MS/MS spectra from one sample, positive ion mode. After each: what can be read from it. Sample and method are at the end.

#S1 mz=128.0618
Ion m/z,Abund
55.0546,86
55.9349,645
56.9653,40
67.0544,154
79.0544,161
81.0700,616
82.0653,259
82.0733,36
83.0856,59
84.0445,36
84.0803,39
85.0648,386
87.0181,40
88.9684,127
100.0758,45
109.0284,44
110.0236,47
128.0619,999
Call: Small ions: 79.0544 C6H7+, 67.0544 C5H7+. Retention 3.4 min.

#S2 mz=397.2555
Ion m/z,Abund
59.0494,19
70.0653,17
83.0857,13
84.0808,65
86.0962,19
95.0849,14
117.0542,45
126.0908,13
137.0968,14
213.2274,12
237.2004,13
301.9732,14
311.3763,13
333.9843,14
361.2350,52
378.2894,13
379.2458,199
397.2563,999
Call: Losses from the precursor: H2O to 379.2458, 2 H2O to 361.2350. Small ions: 117.0542 C5H9O3+, 95.0849 C7H11+, 86.0962 C5H12N+, 84.0808 C5H10N+, 83.0857 C6H11+, 70.0653 C4H8N+, 59.0494 C3H7O+. Often a marker: 84.0808 (lysine or pipecolate immonium); isomers are possible. Retention 3.4 min.

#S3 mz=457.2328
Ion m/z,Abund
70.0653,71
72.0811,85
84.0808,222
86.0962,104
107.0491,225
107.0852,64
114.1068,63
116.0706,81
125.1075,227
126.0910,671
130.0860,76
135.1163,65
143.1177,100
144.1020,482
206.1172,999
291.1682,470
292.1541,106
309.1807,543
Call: Ranked ion formulas (unconfirmed): C25H33N2O6+ (97% of fragment height). Under C25H33N2O6+: main product ions: 309.1807 C16H25N2O4+, 292.1541 C16H22NO4+, 206.1172 C12H16NO2+, 144.1020 C7H14NO2+, 143.1177 C7H15N2O+, 135.1163 C10H15+, 130.0860 C6H12NO2+, 126.0910 C7H12NO+, 125.1075 C7H13N2+, 116.0706 C5H10NO2+, 107.0852 C8H11+, 107.0491 C7H7O+, 86.0962 C5H12N+, 84.0808 C5H10N+, 72.0811 C4H10N+, 70.0653 C4H8N+. Retention 3.4 min.

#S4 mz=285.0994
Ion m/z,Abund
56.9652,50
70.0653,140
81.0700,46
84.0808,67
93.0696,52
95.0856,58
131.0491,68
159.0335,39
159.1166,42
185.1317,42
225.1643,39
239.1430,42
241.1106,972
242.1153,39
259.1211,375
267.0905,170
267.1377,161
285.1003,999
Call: Losses from the precursor: CO2 to 241.1106. Small ions: 95.0856 C7H11+, 93.0696 C7H9+, 84.0808 C5H10N+, 70.0653 C4H8N+. Retention 3.4 min.

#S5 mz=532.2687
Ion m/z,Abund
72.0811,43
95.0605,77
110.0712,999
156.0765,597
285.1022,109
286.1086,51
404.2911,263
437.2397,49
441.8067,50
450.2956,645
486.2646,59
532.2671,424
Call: Small ions: 156.0765 C6H10N3O2+, 110.0712 C5H8N3+, 95.0605 C5H7N2+. Often a marker: 110.0712 (histidine immonium); isomers are possible. Ranked ion formulas (unconfirmed): C24H42N3O8S+ (95% of fragment height). Retention 3.4 min.

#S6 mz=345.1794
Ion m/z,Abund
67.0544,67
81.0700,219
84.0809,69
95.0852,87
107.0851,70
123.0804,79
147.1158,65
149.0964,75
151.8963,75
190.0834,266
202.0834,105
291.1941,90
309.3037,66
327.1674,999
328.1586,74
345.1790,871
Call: Tentative composition C19H25N2O4+. This scan alone may not settle the call. Retention 3.4 min.

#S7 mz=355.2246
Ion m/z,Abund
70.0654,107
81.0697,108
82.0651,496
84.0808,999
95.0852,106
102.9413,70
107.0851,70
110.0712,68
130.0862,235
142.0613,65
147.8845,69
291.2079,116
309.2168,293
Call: Losses from the precursor: CH2O2 + H2O to 291.2079. Small ions: 130.0862 C6H12NO2+, 110.0712 C5H8N3+, 107.0851 C8H11+, 95.0852 C7H11+, 84.0808 C5H10N+, 82.0651 C5H8N+, 81.0697 C6H9+, 70.0654 C4H8N+. Often a marker: 84.0808 (lysine or pipecolate immonium); isomers are possible. Retention 3.4 min.

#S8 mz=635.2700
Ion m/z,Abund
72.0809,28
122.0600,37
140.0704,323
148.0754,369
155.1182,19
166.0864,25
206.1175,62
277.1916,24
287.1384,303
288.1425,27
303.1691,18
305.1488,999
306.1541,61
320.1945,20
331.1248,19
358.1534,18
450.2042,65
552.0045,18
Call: Likely formula C33H38N4O9 ([M+H]+, ion C33H39N4O9+). This scan alone may not settle the call. Retention 3.4 min.
Annotated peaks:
140.0704 C7H10NO2+
148.0754 C9H10NO+
206.1175 C12H16NO2+
287.1384 C16H19N2O3+
305.1488 C16H21N2O4+

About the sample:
Organism or sample type: Mus musculus
Mass spectrometer: Q Exactive
This injection: method: C18 reverse phase, positive mode, Q Exactive; strain: C57BL/6N; treatment: BBS (control); extract: methanol-water (1:1); sleep: ad libitum; latitude and longitude as deposited: 42.06 N, 87.67 W; time: surgery; material: stool
Title: ONR Primary - Stool
Accession: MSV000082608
